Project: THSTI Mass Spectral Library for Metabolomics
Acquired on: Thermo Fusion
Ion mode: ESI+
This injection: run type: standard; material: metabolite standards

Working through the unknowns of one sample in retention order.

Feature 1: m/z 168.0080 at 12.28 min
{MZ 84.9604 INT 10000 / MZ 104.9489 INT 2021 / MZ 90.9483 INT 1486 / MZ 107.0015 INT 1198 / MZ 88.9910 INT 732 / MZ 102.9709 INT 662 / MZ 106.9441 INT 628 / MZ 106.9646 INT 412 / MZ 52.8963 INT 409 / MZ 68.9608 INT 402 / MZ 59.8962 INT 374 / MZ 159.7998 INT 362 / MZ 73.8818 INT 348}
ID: Likely inorganic or metal-containing ion. (p = 0.80)

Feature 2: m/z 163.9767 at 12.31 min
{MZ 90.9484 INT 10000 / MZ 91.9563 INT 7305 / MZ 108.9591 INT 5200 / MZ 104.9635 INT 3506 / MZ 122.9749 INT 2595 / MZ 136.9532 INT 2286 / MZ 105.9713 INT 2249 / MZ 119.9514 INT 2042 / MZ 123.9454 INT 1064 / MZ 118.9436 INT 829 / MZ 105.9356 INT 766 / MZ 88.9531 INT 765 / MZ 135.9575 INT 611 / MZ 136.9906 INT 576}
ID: Likely inorganic or metal-containing ion. (p = 0.80)

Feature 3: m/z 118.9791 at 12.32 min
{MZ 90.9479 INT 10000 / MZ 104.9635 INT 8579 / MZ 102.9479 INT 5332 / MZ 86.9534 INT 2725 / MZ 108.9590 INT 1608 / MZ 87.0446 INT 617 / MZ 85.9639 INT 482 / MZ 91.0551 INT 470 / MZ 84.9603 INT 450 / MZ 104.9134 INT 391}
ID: Likely inorganic or metal-containing ion. (p = 0.80)
